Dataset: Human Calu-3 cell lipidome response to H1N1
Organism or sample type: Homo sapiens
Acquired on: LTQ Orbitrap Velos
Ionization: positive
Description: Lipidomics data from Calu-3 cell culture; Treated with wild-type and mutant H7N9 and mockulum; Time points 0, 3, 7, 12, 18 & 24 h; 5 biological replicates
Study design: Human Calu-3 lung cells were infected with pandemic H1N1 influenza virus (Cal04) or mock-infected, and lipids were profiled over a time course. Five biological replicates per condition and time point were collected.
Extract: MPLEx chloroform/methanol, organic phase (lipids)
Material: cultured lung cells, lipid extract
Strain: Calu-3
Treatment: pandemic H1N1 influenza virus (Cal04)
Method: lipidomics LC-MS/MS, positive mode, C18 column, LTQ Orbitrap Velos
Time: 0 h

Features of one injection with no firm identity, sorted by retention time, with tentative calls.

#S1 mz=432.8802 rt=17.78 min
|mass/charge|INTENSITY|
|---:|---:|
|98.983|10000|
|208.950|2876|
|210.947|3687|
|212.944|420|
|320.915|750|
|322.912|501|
Reads as inorganic or metal-containing ion.

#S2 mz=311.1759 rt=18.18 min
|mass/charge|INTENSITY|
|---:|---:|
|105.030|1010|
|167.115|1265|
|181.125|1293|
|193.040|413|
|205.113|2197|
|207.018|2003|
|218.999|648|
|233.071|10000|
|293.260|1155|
Tentative composition C19H23N2O2+. This scan alone may not settle the call. Some main peaks are unassigned, so the spectrum may be mixed.

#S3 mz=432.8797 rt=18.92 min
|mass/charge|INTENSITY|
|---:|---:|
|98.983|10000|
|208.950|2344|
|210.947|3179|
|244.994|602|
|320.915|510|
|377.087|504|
Reads as inorganic or metal-containing ion.

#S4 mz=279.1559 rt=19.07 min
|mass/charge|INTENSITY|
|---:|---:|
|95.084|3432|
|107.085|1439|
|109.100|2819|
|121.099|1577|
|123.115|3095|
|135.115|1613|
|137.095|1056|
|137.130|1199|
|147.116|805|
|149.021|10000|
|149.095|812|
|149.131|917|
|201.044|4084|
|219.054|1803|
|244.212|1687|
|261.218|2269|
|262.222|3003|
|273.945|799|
Fragments with one fitting formula: 107.085 C8H11+.

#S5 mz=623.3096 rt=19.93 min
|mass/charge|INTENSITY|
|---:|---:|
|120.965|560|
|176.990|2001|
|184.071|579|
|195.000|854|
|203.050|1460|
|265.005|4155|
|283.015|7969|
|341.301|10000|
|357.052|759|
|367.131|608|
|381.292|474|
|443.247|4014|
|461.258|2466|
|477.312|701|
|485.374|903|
Neutral losses: C6H10O5 to 461.258, C6H12O6 to 443.247.

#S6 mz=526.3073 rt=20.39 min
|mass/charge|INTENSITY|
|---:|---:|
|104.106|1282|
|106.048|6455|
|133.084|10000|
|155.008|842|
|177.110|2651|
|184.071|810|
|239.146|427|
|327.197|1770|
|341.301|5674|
Tentative composition C33H40N3O3+. This scan alone may not settle the call.

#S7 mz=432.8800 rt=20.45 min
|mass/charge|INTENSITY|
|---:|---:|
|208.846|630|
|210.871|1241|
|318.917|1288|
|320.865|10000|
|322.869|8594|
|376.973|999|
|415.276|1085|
Reads as inorganic or metal-containing ion. This scan alone may not settle the call.

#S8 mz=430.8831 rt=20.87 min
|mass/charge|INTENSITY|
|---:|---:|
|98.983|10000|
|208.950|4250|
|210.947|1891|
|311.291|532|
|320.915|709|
Reads as inorganic or metal-containing ion.

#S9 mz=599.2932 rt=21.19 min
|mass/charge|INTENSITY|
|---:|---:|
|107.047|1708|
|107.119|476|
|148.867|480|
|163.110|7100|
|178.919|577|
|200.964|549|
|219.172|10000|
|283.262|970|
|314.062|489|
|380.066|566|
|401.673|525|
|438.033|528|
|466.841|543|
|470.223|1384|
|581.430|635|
Ranked ion formulas (unconfirmed): C30H44N2NaO9+, score 0.10.

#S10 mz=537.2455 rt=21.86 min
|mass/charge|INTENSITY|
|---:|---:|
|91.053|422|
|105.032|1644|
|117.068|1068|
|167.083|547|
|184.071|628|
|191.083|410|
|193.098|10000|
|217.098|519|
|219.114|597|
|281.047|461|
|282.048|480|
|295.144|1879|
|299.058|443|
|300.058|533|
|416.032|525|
Tentative composition C29H38NaO8+.

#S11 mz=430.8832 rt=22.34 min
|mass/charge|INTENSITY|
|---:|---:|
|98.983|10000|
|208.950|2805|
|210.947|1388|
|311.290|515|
Reads as inorganic or metal-containing ion.

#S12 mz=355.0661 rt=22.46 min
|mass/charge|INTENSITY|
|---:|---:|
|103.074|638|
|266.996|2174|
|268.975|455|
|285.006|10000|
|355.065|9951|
Reads as siloxane background ion.

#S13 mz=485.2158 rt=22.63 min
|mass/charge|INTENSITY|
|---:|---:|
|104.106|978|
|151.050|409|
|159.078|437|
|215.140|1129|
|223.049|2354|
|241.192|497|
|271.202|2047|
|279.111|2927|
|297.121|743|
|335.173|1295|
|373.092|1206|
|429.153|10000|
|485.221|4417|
Tentative composition C25H34NaO8+. This scan alone may not settle the call.
Peaks:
159.078 = C9H12NaO+
215.140 = C13H20NaO+
271.202 = C17H28NaO+
429.153 = C21H26NaO8+ (C4H8 lost)

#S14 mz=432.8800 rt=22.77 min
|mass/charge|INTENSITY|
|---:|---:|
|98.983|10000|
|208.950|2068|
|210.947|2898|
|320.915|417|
Reads as inorganic or metal-containing ion.

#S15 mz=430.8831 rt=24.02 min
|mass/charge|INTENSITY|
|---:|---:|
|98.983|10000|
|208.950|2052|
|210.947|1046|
Reads as inorganic or metal-containing ion.

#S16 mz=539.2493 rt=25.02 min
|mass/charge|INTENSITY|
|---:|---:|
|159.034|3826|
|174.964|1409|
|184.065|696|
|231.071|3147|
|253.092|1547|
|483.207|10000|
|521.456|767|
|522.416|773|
Composition C29H35F3N2NaO3+; not identified further. This scan alone may not settle the call. Some main peaks are unassigned, so the spectrum may be mixed.

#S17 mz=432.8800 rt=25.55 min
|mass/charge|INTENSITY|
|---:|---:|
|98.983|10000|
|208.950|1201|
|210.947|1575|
Reads as inorganic or metal-containing ion.

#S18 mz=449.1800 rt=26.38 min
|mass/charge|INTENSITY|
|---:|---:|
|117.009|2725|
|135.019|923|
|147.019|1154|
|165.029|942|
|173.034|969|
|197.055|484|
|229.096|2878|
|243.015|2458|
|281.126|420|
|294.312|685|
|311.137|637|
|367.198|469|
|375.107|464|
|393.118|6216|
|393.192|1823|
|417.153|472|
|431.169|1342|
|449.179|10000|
Neutral losses: H2O to 431.169, C4H8 to 393.118. Ranked ion formulas (unconfirmed): C20H31N2NaO6P+, score 0.19; C22H26N4NaO5+, score 0.09.

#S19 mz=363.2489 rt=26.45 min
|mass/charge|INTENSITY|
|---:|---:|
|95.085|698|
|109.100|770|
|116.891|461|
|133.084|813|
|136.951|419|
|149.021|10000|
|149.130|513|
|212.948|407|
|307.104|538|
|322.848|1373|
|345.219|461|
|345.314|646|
C20H36NaO4+; most likely C20H36O4 as [M+Na]+. No structure assigned. This scan alone may not settle the call.
Candidates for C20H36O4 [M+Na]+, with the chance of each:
Bis(2-ethylhexyl), CCCCC(CC)COC(=O)C=CC(=O)OCC(CC)CCCC 30%
bis(6-methylheptyl) (Z)-but-2-enedioate, CC(C)CCCCCOC(=O)C=CC(=O)OCCCCCC(C)C 11%
2-Butenedioic acid (2Z)-, dioctyl ester, CCCCCCCCOC(=O)C=CC(=O)OCCCCCCCC 7%
something else 52%
Peaks:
95.085 = C7H11+
149.021 = C6H6NaO3+

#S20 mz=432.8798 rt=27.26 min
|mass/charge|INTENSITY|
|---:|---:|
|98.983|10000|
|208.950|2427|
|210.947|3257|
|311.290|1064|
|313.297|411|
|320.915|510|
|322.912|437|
Reads as inorganic or metal-containing ion.

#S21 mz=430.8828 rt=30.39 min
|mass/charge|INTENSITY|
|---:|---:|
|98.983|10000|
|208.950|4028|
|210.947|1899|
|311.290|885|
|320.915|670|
Reads as inorganic or metal-containing ion.

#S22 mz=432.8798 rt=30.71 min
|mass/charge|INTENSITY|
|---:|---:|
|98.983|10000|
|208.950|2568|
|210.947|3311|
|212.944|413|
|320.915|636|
Reads as inorganic or metal-containing ion.

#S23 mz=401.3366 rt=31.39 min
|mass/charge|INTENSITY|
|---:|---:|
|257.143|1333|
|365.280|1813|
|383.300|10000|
Tentative composition C22H45N2O4+. This scan alone may not settle the call.

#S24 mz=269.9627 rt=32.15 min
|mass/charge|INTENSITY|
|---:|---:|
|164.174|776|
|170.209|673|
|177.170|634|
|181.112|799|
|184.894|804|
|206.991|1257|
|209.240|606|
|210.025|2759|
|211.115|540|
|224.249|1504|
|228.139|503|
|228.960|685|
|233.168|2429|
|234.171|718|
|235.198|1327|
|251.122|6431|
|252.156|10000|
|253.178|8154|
Reads as inorganic or metal-containing ion. This scan alone may not settle the call.

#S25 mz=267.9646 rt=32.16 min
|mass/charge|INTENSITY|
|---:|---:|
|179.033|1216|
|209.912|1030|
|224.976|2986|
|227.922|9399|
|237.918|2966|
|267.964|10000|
Reads as inorganic or metal-containing ion.
